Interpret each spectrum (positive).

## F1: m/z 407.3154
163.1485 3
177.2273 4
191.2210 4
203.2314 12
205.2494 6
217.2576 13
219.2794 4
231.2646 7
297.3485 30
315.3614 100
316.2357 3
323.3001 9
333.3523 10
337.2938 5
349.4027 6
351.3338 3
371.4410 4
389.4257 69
The ion is C25H43O4+. This scan alone may not settle the call. Some main peaks are unassigned, so the spectrum may be mixed. Observed at 1493 s.

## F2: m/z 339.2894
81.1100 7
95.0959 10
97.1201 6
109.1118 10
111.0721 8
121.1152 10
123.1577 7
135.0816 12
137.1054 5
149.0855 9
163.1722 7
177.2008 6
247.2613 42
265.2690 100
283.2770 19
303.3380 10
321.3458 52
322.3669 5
The ion is C21H39O3+. This scan alone may not settle the call. Some main peaks are unassigned, so the spectrum may be mixed. Observed at 1495 s.

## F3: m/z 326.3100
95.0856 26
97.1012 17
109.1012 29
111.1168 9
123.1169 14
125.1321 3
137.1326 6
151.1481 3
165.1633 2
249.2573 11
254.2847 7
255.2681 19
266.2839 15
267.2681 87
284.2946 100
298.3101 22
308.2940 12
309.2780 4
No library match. No confident formula. Small ions: 123.1169 C9H15+, 111.1168 C8H15+, 109.1012 C8H13+, 97.1012 C7H13+, 95.0856 C7H11+. Observed at 1508 s.

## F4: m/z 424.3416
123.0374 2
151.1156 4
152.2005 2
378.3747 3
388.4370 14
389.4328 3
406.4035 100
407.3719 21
Tentative composition C25H46NO4+. This scan alone may not settle the call. Some main peaks are unassigned, so the spectrum may be mixed. Observed at 1496 s.

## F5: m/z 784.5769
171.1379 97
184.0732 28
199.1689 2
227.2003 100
Likely CCCCCCCCCCCC(=O)OCCOCCOCCOCCOCCOCCOCCOCCOCCOCCOC(=O)CCCCCCC or a close isomer (C40H78O13, [M+NH4]+). Likely class: Glycerolipids. Confidence 0.72. Observed at 1510 s.
Peak assignments: 171.1379 C10H19O2+; 184.0732 C9H12O4+•; 227.2003 C14H27O2+
Ranked candidates for C40H78O13 [M+NH4]+: CCCCCCCCCCCC(=O)OCCOCCOCCOCCOCCOCCOCCOCCOCCOCCOC(=O)CCCCCCC: 72%; CCCCCCCCCCCC(=O)OCCOCCOCCOCCOCCOCCOCCOCCOCCOCCOC(=O)C(CC)CCCC: 5%; none of these: 23%

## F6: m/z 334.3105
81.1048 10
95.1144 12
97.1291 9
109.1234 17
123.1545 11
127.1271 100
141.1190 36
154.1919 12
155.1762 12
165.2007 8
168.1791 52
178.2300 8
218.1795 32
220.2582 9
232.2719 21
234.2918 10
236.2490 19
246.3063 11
The ion is C22H40NO+. This scan alone may not settle the call. Some main peaks are unassigned, so the spectrum may be mixed. Observed at 1499 s.

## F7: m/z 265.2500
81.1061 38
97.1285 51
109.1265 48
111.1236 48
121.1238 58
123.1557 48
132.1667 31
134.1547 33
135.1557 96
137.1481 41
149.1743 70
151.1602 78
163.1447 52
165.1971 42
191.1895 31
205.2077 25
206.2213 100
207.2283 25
The ion is C18H33O+. This scan alone may not settle the call. Some main peaks are unassigned, so the spectrum may be mixed. Observed at 1501 s.

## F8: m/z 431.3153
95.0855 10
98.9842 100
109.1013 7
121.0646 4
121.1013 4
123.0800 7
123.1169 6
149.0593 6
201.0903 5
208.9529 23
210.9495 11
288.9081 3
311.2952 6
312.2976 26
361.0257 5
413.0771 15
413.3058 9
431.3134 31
Tentative composition C27H43O4+. Some main peaks are unassigned, so the spectrum may be mixed. Observed at 1493 s.

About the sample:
Organism or sample type: Mus musculus; MERS coronavirus
MS platform: LTQ Orbitrap Velos
Preparation in this study: MPLEx chloroform/methanol extraction of lung homogenate; lipid (organic) phase analysed by LC-MS/MS on an LTQ Orbitrap Velos, positive mode, HSS T3 column.
Run details: strain: C57BL/6J-hDPP4; dose: 5x10^6 pfu; material: lung; method: lipidomics LC-MS/MS positive mode, LTQ Orbitrap Velos, HSS T3; treatment: icMERS-CoV MA1 infection, 5x10^6 pfu; time: day 4
Title: Mouse lung lipidome response to an icMERS coronavirus MM001
Repository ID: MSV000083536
